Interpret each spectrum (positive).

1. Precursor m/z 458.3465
[50.927, 2] [57.071, 30] [C4H9+] [71.086, 58] [C5H11+] [85.102, 37] [C6H13+] [87.044, 3] [88.975, 2] [89.060, 100] [91.055, 4] [93.070, 12] [C7H9+] [95.050, 3] [107.071, 4] [C4H11O3+] [121.065, 97] [C8H9O+] [133.086, 53] [135.079, 2] [135.117, 2] [139.075, 3] [147.080, 13] [C10H11O+] [149.096, 4] [C10H13O+] [149.133, 3] [151.096, 4] [163.111, 4] [165.091, 44] [C10H13O2+] [177.112, 6] [209.116, 15] [227.127, 4] [247.205, 28] [263.154, 2] [271.153, 3] [272.262, 2] [287.985, 2] [291.231, 20] [315.179, 66] [315.216, 3] [428.884, 2] [441.320, 91] [458.347, 20] [precursor]
Annotation?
Tentatively CCCCCCC(C)(C)c1ccc(OCCOCCOCCOCCOCCO)cc1 or a related isomer (C25H44O6, [M+NH4]+). Likely class: Benzene and substituted derivatives. Retention time: 2203 s.
Ranked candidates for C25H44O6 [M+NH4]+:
  CCCCCCC(C)(C)c1ccc(OCCOCCOCCOCCOCCO)cc1, p=0.40
  CCCCCCCCCc1ccc(OCCOCCOCCOCCOCCO)cc1, p=0.12
  CCC(C)CCC(CC)c1ccc(OCCOCCOCCOCCOCCO)cc1, p=0.03
  none of these, p=0.45

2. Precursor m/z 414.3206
[51.953, 2] [57.071, 31] [C4H9+] [71.086, 58] [C5H11+] [85.102, 37] [C6H13+] [86.097, 2] [89.060, 61] [91.055, 5] [C7H7+] [93.070, 15] [C7H9+] [95.050, 4] [C6H7O+] [107.071, 3] [121.065, 97] [C8H9O+] [127.148, 3] [133.086, 22] [147.080, 5] [C10H11O+] [165.091, 39] [C10H13O2+] [177.112, 3] [183.102, 4] [209.117, 9] [C12H17O3+] [247.206, 9] [271.153, 100] [291.231, 6] [372.421, 2] [397.294, 51] [414.319, 3] [precursor]
What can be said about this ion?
Ion formula C23H44NO5+; adduct and structure open. Retention time: 2203 s.

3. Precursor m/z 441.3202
[57.071, 35] [C4H9+] [71.086, 58] [C5H11+] [85.102, 33] [C6H13+] [89.060, 100] [91.055, 7] [C7H7+] [92.010, 4] [93.070, 14] [C7H9+] [119.049, 4] [C8H7O+] [119.085, 4] [C9H11+] [121.065, 80] [C8H9O+] [133.086, 47] [147.080, 11] [C10H11O+] [149.097, 4] [165.091, 39] [C10H13O2+] [170.214, 4] [177.112, 6] [209.117, 14] [C12H17O3+] [220.063, 3] [247.206, 20] [C17H27O+] [291.231, 11] [315.180, 77] [316.890, 4] [441.321, 33] [precursor]
What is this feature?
Tentatively CCCCCCC(C)(C)c1ccc(OCCOCCOCCOCCOCCO)cc1 or a related isomer (C25H44O6, [M+H]+). Likely class: Benzene and substituted derivatives. Retention time: 2204 s.
Ranked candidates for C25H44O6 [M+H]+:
  CCCCCCC(C)(C)c1ccc(OCCOCCOCCOCCOCCO)cc1, p=0.16
  CCCCCCCCCc1ccc(OCCOCCOCCOCCOCCO)cc1, p=0.13
  none of these, p=0.71

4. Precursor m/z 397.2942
[57.071, 35] [C4H9+] [71.086, 55] [C5H11+] [85.102, 33] [C6H13+] [87.988, 2] [89.060, 59] [91.055, 3] [93.070, 12] [C7H9+] [95.050, 4] [107.070, 4] [C4H11O3+] [119.085, 5] [C9H11+] [121.065, 94] [C8H9O+] [133.077, 3] [133.086, 18] [135.080, 4] [147.080, 6] [C10H11O+] [149.096, 3] [165.091, 37] [C10H13O2+] [177.112, 5] [209.117, 7] [C12H17O3+] [247.206, 6] [C17H27O+] [271.153, 100] [324.323, 3] [338.186, 3] [397.295, 11] [precursor]
What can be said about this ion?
Ion formula C23H41O5+; adduct and structure open. Retention time: 2206 s.

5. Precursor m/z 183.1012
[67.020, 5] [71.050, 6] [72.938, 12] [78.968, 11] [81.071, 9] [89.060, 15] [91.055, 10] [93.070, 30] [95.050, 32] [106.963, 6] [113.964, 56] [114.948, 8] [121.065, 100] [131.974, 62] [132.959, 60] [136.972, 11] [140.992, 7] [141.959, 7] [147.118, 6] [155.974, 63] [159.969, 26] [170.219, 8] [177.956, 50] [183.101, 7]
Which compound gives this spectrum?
[M+H]+ of C10H14O3; best candidate, uncertain: 2-(2-phenoxyethoxy)ethanol, OCCOCCOc1ccccc1. Much of the strong signal is not assigned to this ion. Retention time: 2206 s.

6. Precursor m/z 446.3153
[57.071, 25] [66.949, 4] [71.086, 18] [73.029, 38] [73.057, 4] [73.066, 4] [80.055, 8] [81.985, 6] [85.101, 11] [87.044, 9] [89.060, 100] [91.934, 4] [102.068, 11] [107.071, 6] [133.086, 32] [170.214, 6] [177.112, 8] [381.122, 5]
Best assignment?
Low-mass fragments fit 107.071 C4H11O3+, 89.060 C4H9O2+, 87.044 C4H7O2+, 85.101 C6H13+. Often a marker: 89.060 (polyethylene glycol unit); isomers are possible. Retention time: 2214 s.

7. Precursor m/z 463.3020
[57.071, 20] [C4H9+] [58.074, 3] [69.071, 2] [C5H9+] [71.086, 19] [C5H11+] [72.090, 3] [73.029, 7] [C3H5O2+] [73.066, 3] [C4H9O+] [80.055, 5] [85.102, 15] [C6H13+] [86.105, 4] [87.045, 4] [C4H7O2+] [89.060, 39] [92.012, 3] [99.117, 2] [C7H15+] [102.068, 3] [107.071, 3] [C4H11O3+] [133.086, 19] [149.023, 6] [C8H5O3+] [150.027, 4] [170.211, 2] [177.112, 6] [194.851, 2] [194.946, 2] [221.139, 2] [362.220, 3] [366.436, 2] [377.948, 2] [383.312, 10] [397.114, 8] [417.139, 7] [422.140, 3] [435.149, 21] [440.155, 16] [454.827, 3] [458.165, 12] [463.302, 100] [precursor]
Identity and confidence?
C25H44NaO6+; most likely C25H44O6 as [M+Na]+. No structure assigned. This ion alone may not settle the call. Retention time: 2215 s.

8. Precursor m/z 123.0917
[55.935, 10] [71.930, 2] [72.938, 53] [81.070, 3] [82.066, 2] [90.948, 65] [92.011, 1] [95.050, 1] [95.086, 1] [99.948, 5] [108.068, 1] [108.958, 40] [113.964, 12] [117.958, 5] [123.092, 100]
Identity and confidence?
Likely inorganic or metal-containing ion. This scan alone may not settle the call. Retention time: 2216 s.

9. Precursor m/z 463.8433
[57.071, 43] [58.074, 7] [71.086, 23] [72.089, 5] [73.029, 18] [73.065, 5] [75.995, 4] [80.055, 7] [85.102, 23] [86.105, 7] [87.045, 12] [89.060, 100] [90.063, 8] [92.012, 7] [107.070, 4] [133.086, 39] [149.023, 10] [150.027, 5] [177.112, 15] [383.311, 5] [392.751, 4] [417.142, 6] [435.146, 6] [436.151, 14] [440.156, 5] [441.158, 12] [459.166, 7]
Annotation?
Low-mass fragments fit 89.060 C4H9O2+, 85.102 C6H13+. Often a marker: 89.060 (polyethylene glycol unit); isomers are possible. Retention time: 2216 s.

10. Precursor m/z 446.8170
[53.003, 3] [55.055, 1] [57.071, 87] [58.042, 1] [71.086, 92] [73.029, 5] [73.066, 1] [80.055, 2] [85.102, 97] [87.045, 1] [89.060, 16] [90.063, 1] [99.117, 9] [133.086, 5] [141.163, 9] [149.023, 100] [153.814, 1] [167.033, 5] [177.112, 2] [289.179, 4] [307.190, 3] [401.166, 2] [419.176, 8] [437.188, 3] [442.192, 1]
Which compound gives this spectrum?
Low-mass fragments fit 99.117 C7H15+, 89.060 C4H9O2+, 85.102 C6H13+. Often a marker: 89.060 (polyethylene glycol unit); isomers are possible. Retention time: 2218 s.

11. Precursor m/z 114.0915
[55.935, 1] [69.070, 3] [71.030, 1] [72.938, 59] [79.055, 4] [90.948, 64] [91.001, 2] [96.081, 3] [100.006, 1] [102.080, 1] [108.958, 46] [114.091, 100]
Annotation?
Ion formula probably C6H12NO+. Much of the strong signal is not assigned to this ion. Retention time: 2219 s.

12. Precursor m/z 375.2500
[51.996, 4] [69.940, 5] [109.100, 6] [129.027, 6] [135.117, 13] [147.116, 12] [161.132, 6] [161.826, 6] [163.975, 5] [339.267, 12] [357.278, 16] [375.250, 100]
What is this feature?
Ion formula C21H36NaO4+; adduct and structure open. This ion alone may not settle the call. Retention time: 2219 s.

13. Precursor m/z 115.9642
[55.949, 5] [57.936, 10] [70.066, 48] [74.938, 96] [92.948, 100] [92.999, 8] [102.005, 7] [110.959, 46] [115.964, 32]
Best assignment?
Likely inorganic or metal-containing ion. Retention time: 2220 s.

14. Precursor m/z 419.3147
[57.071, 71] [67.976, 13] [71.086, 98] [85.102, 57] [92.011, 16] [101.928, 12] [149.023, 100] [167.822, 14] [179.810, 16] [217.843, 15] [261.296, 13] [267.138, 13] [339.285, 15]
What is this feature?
Low-mass fragments fit 149.023 C8H5O3+, 85.102 C6H13+, 71.086 C5H11+. Often a marker: 149.023 (phthalate); isomers are possible. Retention time: 2220 s.

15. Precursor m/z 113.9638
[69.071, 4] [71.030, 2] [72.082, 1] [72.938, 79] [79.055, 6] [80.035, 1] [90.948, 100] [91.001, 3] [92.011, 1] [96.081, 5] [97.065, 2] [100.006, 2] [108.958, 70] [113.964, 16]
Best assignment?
Reads as iron adduct ion (FeC2H4NO+). Retention time: 2221 s.

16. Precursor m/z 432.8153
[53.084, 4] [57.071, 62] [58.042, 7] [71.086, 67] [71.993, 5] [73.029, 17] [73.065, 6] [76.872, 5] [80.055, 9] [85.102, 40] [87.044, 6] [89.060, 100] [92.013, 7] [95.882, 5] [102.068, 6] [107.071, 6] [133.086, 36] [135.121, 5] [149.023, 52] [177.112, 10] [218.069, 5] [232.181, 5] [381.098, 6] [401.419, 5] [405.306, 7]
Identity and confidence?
Low-mass fragments fit 133.086 C6H13O3+, 107.071 C4H11O3+, 89.060 C4H9O2+, 87.044 C4H7O2+, 85.102 C6H13+, 73.065 C4H9O+, 73.029 C3H5O2+, 71.086 C5H11+. Often a marker: 133.086 (polyethylene glycol unit), 89.060 (polyethylene glycol unit); isomers are possible. Retention time: 2222 s.

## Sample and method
Mass spectrometer: Q Exactive
Study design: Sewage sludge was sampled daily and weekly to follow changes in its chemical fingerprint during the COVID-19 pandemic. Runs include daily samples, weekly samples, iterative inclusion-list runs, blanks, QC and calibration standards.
Method: iterative inclusion list acquisition
Material: sewage sludge
Title: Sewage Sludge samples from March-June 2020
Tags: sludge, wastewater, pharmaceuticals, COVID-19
